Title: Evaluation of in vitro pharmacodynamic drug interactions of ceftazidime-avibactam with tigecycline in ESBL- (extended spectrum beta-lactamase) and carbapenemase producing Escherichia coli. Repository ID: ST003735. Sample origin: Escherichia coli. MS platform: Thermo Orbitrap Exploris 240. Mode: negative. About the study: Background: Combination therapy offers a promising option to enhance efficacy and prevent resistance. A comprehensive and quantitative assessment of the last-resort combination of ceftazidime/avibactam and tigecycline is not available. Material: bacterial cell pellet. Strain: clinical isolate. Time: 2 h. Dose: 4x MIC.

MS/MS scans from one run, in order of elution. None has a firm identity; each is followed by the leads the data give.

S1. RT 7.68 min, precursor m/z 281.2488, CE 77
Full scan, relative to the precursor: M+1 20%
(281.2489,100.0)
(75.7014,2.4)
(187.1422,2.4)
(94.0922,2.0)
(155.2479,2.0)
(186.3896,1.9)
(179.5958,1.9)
Ion formula C18H33O2-; adduct and structure open. This scan alone may not settle the call.

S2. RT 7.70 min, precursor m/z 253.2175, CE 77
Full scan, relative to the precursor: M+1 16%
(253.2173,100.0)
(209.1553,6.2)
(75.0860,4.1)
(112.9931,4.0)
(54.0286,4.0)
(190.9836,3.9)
Ion formula C16H29O2-; adduct and structure open. Possibly formed in the source.

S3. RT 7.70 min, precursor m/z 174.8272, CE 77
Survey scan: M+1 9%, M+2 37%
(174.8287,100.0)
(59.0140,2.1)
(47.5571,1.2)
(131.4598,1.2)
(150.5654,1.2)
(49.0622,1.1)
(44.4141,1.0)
Reads as inorganic or metal-containing ion. This scan alone may not settle the call.

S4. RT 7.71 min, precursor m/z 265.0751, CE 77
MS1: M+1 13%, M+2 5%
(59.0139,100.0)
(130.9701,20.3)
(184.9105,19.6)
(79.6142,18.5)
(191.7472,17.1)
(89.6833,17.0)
Best ion formula, uncertain: C10H17O6S-.
Peaks: 59.0139 C2H3O2-

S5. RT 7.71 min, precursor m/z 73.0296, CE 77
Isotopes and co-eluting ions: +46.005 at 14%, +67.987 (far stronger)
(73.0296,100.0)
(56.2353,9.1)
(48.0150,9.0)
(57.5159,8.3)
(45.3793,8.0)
Best ion formula, uncertain: C3H5O2-. This scan alone may not settle the call.

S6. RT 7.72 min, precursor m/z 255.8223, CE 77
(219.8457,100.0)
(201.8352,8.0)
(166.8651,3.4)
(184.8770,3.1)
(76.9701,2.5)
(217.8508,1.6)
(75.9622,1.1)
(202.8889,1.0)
Reads as inorganic or metal-containing ion.

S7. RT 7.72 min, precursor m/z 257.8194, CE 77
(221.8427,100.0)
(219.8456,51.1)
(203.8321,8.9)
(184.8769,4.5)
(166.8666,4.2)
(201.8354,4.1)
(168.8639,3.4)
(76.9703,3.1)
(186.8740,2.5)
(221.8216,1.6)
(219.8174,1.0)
Reads as inorganic or metal-containing ion.

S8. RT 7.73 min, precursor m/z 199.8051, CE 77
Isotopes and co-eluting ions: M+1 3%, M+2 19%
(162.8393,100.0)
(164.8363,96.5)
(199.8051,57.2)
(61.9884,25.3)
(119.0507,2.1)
Reads as inorganic or metal-containing ion. This scan alone may not settle the call.
